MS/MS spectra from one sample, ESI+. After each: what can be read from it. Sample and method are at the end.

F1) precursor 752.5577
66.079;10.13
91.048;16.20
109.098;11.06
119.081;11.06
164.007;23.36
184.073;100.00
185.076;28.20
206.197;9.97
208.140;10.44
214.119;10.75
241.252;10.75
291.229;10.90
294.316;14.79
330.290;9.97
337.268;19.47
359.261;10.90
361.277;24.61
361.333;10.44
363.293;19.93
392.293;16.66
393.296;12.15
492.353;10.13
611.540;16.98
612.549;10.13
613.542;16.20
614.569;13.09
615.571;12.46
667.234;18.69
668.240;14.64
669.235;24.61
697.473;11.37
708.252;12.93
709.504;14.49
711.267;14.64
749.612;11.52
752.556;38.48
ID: Ion formula probably C41H80NNaO7P+. Another ion of the same compound would help confirm this. Retention 688 s.
Fragment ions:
- 164.007 C2H8NNaO4P+
- 241.252 C16H33O+
- 291.229 C17H32NaO2+
- 294.316 C20H40N+
- 359.261 C26H33N+•
- 361.277 C26H35N+•
- 363.293 C26H37N+•
- 393.296 C22H42NaO4+
- 752.556 C41H80NNaO7P+ (precursor)

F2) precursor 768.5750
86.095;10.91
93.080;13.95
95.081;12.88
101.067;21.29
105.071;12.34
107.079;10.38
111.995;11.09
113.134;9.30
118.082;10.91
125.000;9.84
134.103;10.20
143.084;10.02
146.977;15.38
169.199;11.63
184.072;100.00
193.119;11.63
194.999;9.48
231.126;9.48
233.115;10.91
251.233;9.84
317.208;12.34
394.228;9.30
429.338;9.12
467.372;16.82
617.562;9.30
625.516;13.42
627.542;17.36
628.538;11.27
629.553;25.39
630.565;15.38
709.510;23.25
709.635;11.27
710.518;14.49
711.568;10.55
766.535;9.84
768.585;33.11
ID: Ion formula probably C40H83NO10P+. Retention 684 s.
Fragment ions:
- 125.000 C2H6O4P+
- 617.562 C37H78O4P+ (loss of C3H5NO6)
- 625.516 C34H74O7P+ (loss of C6H9NO3)
- 628.538 C37H75NO4P+ (loss of C3H8O6)
- 630.565 C37H76NO6+ (loss of C3H7O4P)

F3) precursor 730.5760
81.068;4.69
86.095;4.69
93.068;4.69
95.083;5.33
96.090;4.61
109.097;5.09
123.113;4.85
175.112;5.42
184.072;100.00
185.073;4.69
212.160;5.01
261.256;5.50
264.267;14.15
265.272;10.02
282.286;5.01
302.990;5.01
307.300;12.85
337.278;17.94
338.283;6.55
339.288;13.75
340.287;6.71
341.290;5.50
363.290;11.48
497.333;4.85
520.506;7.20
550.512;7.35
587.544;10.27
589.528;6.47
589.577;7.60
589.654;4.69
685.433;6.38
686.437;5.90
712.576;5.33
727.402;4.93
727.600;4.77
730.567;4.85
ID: Ion formula probably C41H81NO7P+. Retention 686 s.
Fragment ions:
- 175.112 C12H15O+
- 261.256 C19H33+
- 264.267 C18H34N+
- 307.300 C21H39O+
- 337.278 C24H35N+•
- 339.288 C21H39O3+
- 363.290 C23H39O3+
- 520.506 C34H66NO2+
- 589.528 C35H74O4P+ (loss of C6H7NO3)
- 730.567 C41H81NO7P+ (precursor)

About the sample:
Study organism: Pseudomonas aeruginosa group
MS platform: maXis
This injection: material: sputum culture in artificial CF medium; health: cystic fibrosis; setting: pH 8.5
Dataset: WinCF pH Experiments
MassIVE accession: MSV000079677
